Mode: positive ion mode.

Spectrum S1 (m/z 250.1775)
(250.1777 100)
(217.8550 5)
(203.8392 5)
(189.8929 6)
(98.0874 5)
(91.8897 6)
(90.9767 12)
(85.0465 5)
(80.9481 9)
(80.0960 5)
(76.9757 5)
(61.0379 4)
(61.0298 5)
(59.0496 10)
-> Ion formula C13H25NNaO2+; adduct and structure open. This ion alone may not settle the call. RT = 5.2 min

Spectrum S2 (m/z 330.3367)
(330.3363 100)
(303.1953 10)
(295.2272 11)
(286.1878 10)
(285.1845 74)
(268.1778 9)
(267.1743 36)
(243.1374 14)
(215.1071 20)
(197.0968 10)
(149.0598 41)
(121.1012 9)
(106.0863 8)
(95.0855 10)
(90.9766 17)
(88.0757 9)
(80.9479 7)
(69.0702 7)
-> Likely formula C20H40O2 ([M+NH4]+, ion C20H44NO2+). Much of the strong signal is not assigned to this ion. RT = 5.1 min

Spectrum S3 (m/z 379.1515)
(379.1514 100) [precursor]
(202.0011 6)
(158.9640 11)
(151.0963 9) [C6H15O4+]
(141.0916 6) [C8H13O2+]
(125.1671 6)
(119.0857 7) [C9H11+]
(117.9890 5)
(109.1013 10) [C8H13+]
(107.9667 8)
(106.9506 10)
(101.0598 7) [C5H9O2+]
(99.0441 12) [C5H7O2+]
(97.0648 6) [C6H9O+]
(91.8884 13)
(90.9766 22)
(85.0648 10) [C5H9O+]
(57.0339 9) [C3H5O+]
-> Likely formula C21H24O5 ([M+Na]+, ion C21H24NaO5+). Likely class: Benzene and substituted derivatives. This scan alone may not settle the call. Confidence 0.77. RT = 5.0 min

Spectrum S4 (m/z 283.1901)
(283.1898 13) [precursor]
(196.1416 19)
(195.1383 100) [C12H19O2+]
(191.1437 8) [C13H19O+]
(167.1432 10) [C11H19O+]
(151.1481 13) [C11H19+]
(149.1328 18) [C11H17+]
(139.0757 17) [C8H11O2+]
(137.0965 11) [C9H13O+]
(135.0806 10) [C9H11O+]
(111.0807 8) [C7H11O+]
(110.1048 8)
(109.1012 30) [C8H13+]
(95.0854 15) [C7H11+]
(90.9767 11)
(80.9480 38)
(69.0702 8) [C5H9+]
(57.0704 17) [C4H9+]
-> Likely formula C16H26O4 ([M+H]+, ion C16H27O4+). Confidence 0.85. RT = 5.2 min

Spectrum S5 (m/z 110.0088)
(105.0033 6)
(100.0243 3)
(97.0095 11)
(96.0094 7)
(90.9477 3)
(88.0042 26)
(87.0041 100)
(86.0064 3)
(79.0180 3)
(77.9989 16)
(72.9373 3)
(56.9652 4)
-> Reads as magnesium adduct ion (MgC3H4NO2+). Confidence 0.94. RT = 5.1 min

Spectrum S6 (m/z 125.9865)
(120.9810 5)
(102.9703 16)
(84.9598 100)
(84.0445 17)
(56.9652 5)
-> Reads as calcium adduct ion (CaC3H4NO2+). Confidence 0.65. RT = 5.2 min

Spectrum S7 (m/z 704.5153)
(221.1385 2)
(177.1123 10) [C8H17O4+]
(134.0895 2)
(133.0862 47) [C6H13O3+]
(131.0705 4)
(117.0911 4)
(90.0631 3)
(89.0597 100) [C4H9O2+]
(87.0441 11) [C4H7O2+]
(85.1013 19) [C6H13+]
(73.0650 6) [C4H9O+]
(71.0858 16) [C5H11+]
(57.0704 13) [C4H9+]
-> Tentatively CCCCCCCCCCOCCOCCOCCOCCOCCOCCOCCOCCOCCOCCOCCOCCO or a related isomer (C34H70O13, [M+NH4]+). Likely class: Organooxygen compounds. Confidence 0.58. RT = 5.3 min.
Candidates for C34H70O13 [M+NH4]+, with the chance of each: CCCCCCCCCCOCCOCCOCCOCCOCCOCCOCCOCCOCCOCCOCCOCCO (58%); none of these (42%)

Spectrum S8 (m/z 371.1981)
(371.1980 11) [precursor]
(316.1389 20)
(315.1356 100) [C15H24O5P+]
(284.1393 5)
(259.0733 10) [C11H16O5P+]
(236.9076 12)
(231.0779 11) [C10H16O4P+]
(199.7995 6)
(176.0188 7)
(175.0156 58) [C6H8O4P+]
(158.9641 10)
(147.9975 5)
(147.1172 6) [C11H15+]
(105.0700 14) [C8H9+]
(91.8886 8)
(90.9766 85)
(85.0649 14) [C5H9O+]
(57.0703 9) [C4H9+]
-> Best ion formula, uncertain: C19H32O5P+. This ion alone may not settle the call. Confidence 0.72. RT = 5.3 min

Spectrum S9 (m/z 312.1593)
(312.1591 19) [precursor]
(228.0735 17)
(227.0701 100) [C14H11O3+ (*C(=O)C=CC=CC=Cc1ccc2c(c1)OCO2)]
(200.0791 3)
(199.0756 19) [C13H11O2+ (*C=CC=CC=Cc1ccc2c(c1)OCO2)]
(197.0600 18) [C13H9O2+]
(187.0755 4)
(170.0681 6)
(169.0648 48) [C12H9O+]
(164.1072 4) [C10H14NO+ (*C=CC=CC(=O)N1CCCCC1)]
(161.0596 7) [C10H9O2+]
(141.0701 17) [C11H9+]
(131.0494 10) [C9H7O+]
(113.0791 3)
(112.0757 49) [C6H10NO+ (*C(=O)N1CCCCC1)]
(86.0964 9) [C5H12N+ (*N1CCCCC1)]
(84.0808 5) [C5H10N+ tetrahydropyridinium (piperidine type)]
(69.0701 15) [C5H9+]
-> Likely Piperettine, O=C(C=CC=CC=Cc1ccc2c(c1)OCO2)N1CCCCC1 (C19H21NO3, [M+H]+). Likely class: Benzodioxoles. Confidence 0.72. RT = 5.0 min.
Candidates for C19H21NO3 [M+H]+, with the chance of each: Piperettine, O=C(C=CC=CC=Cc1ccc2c(c1)OCO2)N1CCCCC1 (72%); none of these (28%)

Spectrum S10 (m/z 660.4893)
(177.1123 11) [C8H17O4+]
(134.0895 3)
(133.0861 56) [C6H13O3+]
(131.0705 3)
(117.0911 5) [C6H13O2+]
(99.1168 2)
(90.0630 4)
(89.0597 100) [C4H9O2+]
(87.0441 10) [C4H7O2+]
(85.1012 18) [C6H13+]
(73.0650 4) [C4H9O+]
(71.0858 18) [C5H11+]
(57.0703 14) [C4H9+]
-> Tentatively CCCCCCCCCCOCCOCCOCCOCCOCCOCCOCCOCCOCCOCCOCCO or a related isomer (C32H66O12, [M+NH4]+). Likely class: Organooxygen compounds. Confidence 0.61. RT = 5.3 min.
Candidates for C32H66O12 [M+NH4]+, with the chance of each: CCCCCCCCCCOCCOCCOCCOCCOCCOCCOCCOCCOCCOCCOCCO (61%); none of these (39%)

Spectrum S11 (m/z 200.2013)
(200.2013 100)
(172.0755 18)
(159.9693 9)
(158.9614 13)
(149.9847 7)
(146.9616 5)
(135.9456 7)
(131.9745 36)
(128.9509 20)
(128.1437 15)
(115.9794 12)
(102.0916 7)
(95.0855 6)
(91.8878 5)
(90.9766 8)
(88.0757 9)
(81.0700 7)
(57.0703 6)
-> Best ion formula, uncertain: C12H26NO+. RT = 5.2 min

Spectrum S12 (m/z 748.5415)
(177.1124 12) [C8H17O4+]
(161.1175 2)
(141.1643 3)
(134.0897 2)
(133.0862 53) [C6H13O3+]
(131.0707 3)
(117.0912 7) [C6H13O2+]
(90.0633 4)
(89.0598 100) [C4H9O2+]
(87.0442 11) [C4H7O2+]
(85.1013 15) [C6H13+]
(73.0652 6) [C4H9O+]
(71.0858 19) [C5H11+]
(57.0703 19) [C4H9+]
-> Tentatively CCCCCCCCCCOCCOCCOCCOCCOCCOCCOCCOCCOCCOCCOCCOCCOCCO or a related isomer (C36H74O14, [M+NH4]+). Likely class: Organooxygen compounds. Confidence 0.60. RT = 5.3 min.
Candidates for C36H74O14 [M+NH4]+, with the chance of each: CCCCCCCCCCOCCOCCOCCOCCOCCOCCOCCOCCOCCOCCOCCOCCOCCO (60%); none of these (40%)

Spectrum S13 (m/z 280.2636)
(280.2637 28) [precursor]
(263.2370 35) [C18H31O+]
(245.2265 47) [C18H29+]
(133.1016 21) [C10H13+]
(123.1170 40) [C9H15+]
(121.1014 27) [C9H13+]
(119.0858 25) [C9H11+]
(109.1013 58) [C8H13+]
(107.0856 24) [C8H11+]
(97.1012 32) [C7H13+]
(95.0855 100) [C7H11+]
(93.0699 26) [C7H9+]
(83.0856 56) [C6H11+]
(81.0700 89) [C6H9+]
(69.0702 62) [C5H9+]
(67.0546 54) [C5H7+]
(57.0703 30) [C4H9+]
(55.0547 24) [C4H7+]
-> Ion formula C18H34NO+; adduct and structure open. Likely class: Fatty Acyls. Confidence 1.00. RT = 5.2 min

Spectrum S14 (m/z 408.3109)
(408.3108 8) [precursor]
(374.2771 13)
(373.2735 31) [C24H37O3+]
(357.2788 63)
(356.2665 31)
(355.2631 100) [C24H35O2+]
(339.2680 10)
(338.2561 13)
(337.2525 46) [C24H33O+]
(319.2418 9) [C24H31+]
(213.1640 7) [C16H21+]
(161.1324 7) [C12H17+]
(147.1169 8) [C11H15+]
(135.1169 8) [C10H15+]
(109.1013 7) [C8H13+]
(107.0856 8) [C8H11+]
(95.0855 7) [C7H11+]
(81.0700 8) [C6H9+]
-> Tentatively 7alpha-hydroxy-3-oxo-5beta-cholan-24-oate, CC(CCC(=O)O)C1CCC2C3C(O)CC4CC(=O)CCC4(C)C3CCC12C or a related isomer (C24H38O4, [M+NH4]+). Likely class: Steroids and steroid derivatives. Confidence 0.69. RT = 5.0 min.
Candidates for C24H38O4 [M+NH4]+, with the chance of each: 7alpha-hydroxy-3-oxo-5beta-cholan-24-oate, CC(CCC(=O)O)C1CCC2C3C(O)CC4CC(=O)CCC4(C)C3CCC12C (42%); 12alpha-hydroxy-3-oxo-5beta-cholan-24-oate, CC(CCC(=O)O)C1CCC2C3CCC4CC(=O)CCC4(C)C3CC(O)C12C (24%); 3beta-Hydroxy-11-oxo-5beta-cholan-24-oic Acid, CC(CCC(=O)O)C1CCC2C3CCC4CC(O)CCC4(C)C3C(=O)CC12C (6%); CC(CCC(=O)O)C1CCC2C3CC(=O)C4CC(O)CCC4(C)C3CCC12C (5%); none of these (23%)

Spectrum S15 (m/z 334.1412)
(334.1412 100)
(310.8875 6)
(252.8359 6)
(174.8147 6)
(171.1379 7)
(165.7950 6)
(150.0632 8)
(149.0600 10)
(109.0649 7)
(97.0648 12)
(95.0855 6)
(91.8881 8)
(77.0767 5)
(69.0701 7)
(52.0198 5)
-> Ion formula C19H21NNaO3+; adduct and structure open. This ion alone may not settle the call. RT = 5.0 min

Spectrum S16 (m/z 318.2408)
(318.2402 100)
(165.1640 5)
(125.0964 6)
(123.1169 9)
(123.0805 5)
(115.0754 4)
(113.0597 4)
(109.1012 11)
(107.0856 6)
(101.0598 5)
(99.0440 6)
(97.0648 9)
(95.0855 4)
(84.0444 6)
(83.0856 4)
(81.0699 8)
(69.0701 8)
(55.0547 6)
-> By mass alone: 165.1640 C12H21+, 125.0964 C8H13O+, 123.1169 C9H15+, 123.0805 C8H11O+, 115.0754 C6H11O2+, 113.0597 C6H9O2+, 109.1012 C8H13+, 107.0856 C8H11+, 101.0598 C5H9O2+, 99.0440 C5H7O2+, 97.0648 C6H9O+, 95.0855 C7H11+, 84.0444 C4H6NO+, 83.0856 C6H11+, 81.0699 C6H9+, 69.0701 C5H9+, 55.0547 C4H7+. Possible markers: 84.0444 (glutamate or glutamine fragment). RT = 5.0 min

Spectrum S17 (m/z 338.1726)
(338.1726 100) [precursor]
(321.2636 12)
(294.2427 4)
(209.0791 4)
(195.1232 7)
(177.1123 3)
(170.1178 4) [C9H16NO2+]
(137.8882 3)
(133.0861 4)
(123.1171 4) [C9H15+]
(95.0856 3) [C7H11+]
(89.0597 28)
(85.1011 6) [C6H13+]
(73.0650 4) [C4H9O+]
(71.0857 8) [C5H11+]
(69.0701 3) [C5H9+]
(67.0545 3) [C5H7+]
(57.0703 3) [C4H9+]
-> Best ion formula, uncertain: C16H29KNO4+. This ion alone may not settle the call. Confidence 0.60. RT = 5.1 min

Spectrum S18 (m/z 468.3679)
(416.3219 6)
(415.3195 27)
(398.3126 29)
(397.3098 100) [C27H41O2+]
(335.7636 6)
(274.9285 6)
(250.8620 7)
(241.1949 9) [C18H25+]
(239.9707 6)
(235.8871 5)
(227.1797 7) [C17H23+]
(159.1167 10) [C12H15+]
(145.1013 14) [C11H13+]
(133.0860 11)
(128.9536 16)
(119.0857 7) [C9H11+]
(91.8896 9)
(89.0597 14)
-> [M+NH4]+ of C27H46O5; probably trihydroxycholestanoic acid, CC(CCCC(C)C1CCC2C3C(O)CC4CC(O)CCC4(C)C3CC(O)C12C)C(=O)O or a near isomer. Likely class: Steroids and steroid derivatives. Confidence 0.74. RT = 5.0 min.
Candidates for C27H46O5 [M+NH4]+, with the chance of each: trihydroxycholestanoic acid, CC(CCCC(C)C1CCC2C3C(O)CC4CC(O)CCC4(C)C3CC(O)C12C)C(=O)O (42%); CCC1C(O)C2C(CC(O)C3(C)C(C(C)CC(C)C(=O)O)CCC23)C2(C)CCC(O)CC12 (9%); 3alpha,7alpha,24-trihydroxy-5beta-cholestan-26-oic acid, CC(CCC(O)C(C)C(=O)O)C1CCC2C3C(O)CC4CC(O)CCC4(C)C3CCC12C (6%); 1beta,3alpha,7alpha-trihydroxy-5beta-cholestan-26-oic acid, CC(CCCC(C)C1CCC2C3C(O)CC4CC(O)CC(O)C4(C)C3CCC12C)C(=O)O (5%); CCCC1C(O)C2C(CC(O)C3(C)C(C(C)CCC(=O)O)CCC23)C2(C)CCC(O)CC12 (5%); none of these (33%)

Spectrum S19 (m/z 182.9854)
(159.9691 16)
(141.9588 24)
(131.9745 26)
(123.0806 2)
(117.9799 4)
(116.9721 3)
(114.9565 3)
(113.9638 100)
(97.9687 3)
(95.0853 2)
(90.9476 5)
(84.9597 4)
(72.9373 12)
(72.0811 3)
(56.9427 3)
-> Reads as inorganic or metal-containing ion. Confidence 0.80. RT = 5.2 min

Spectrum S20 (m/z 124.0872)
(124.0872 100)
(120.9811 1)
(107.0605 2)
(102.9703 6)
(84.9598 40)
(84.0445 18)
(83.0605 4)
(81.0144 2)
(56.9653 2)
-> Best ion formula, uncertain: C6H10N3+. This spectrum alone may not be enough to confirm it. RT = 5.3 min

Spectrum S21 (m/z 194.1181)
(194.1178 100) [precursor]
(172.9777 14)
(170.9731 7)
(149.9614 25)
(135.1170 56) [C10H15+]
(135.0442 48) [C8H7O2+]
(133.0860 10)
(131.9744 9)
(131.9512 11)
(130.0171 27)
(126.9722 8)
(125.9642 7)
(119.9511 9)
(113.9637 23)
(95.0491 8) [C6H7O+]
(89.0597 42)
(83.9299 11)
(58.0656 14) [C3H8N+]
-> Likely formula C11H15NO2 ([M+H]+, ion C11H16NO2+). This scan alone may not settle the call. Confidence 0.71. RT = 5.1 min

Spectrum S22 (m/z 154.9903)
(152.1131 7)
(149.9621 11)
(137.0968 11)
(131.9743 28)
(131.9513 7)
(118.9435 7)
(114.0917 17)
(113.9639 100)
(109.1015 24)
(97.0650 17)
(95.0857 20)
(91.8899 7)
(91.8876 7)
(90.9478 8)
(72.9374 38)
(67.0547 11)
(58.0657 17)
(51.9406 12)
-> Reads as iron adduct ion (FeC4H7N2O+). Confidence 0.96. RT = 5.1 min

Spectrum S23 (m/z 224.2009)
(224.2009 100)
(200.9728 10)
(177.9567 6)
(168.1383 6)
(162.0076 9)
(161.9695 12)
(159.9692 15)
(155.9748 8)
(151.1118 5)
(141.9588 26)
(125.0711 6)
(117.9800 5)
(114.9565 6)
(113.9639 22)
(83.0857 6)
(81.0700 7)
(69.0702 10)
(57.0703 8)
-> Ion formula C14H26NO+; adduct and structure open. RT = 5.2 min

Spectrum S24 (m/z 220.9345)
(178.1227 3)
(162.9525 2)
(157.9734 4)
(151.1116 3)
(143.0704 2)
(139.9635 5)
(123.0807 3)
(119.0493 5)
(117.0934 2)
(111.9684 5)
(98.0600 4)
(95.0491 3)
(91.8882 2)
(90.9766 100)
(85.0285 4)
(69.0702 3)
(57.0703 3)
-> Reads as inorganic or metal-containing ion. Confidence 0.80. RT = 5.1 min

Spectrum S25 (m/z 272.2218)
(254.2122 3)
(204.9571 3)
(123.0805 3)
(113.0597 3)
(109.1012 4)
(95.0856 6) [C7H11+]
(91.0583 3)
(90.9766 33)
(90.0550 100) [C3H8NO2+]
(84.9596 3)
(83.0857 2)
(71.0858 2)
(67.0545 4)
(57.0703 9) [C4H9+]
-> A weak lead: FA 12:0 amide of alanine, C15H29NO3, [M+H]+. Confidence 0.69. RT = 5.3 min

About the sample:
Organism or sample type: Homo sapiens
Mass spectrometer: Q Exactive
Sample: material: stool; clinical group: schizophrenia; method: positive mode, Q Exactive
Title: Schizophrenia and aging study
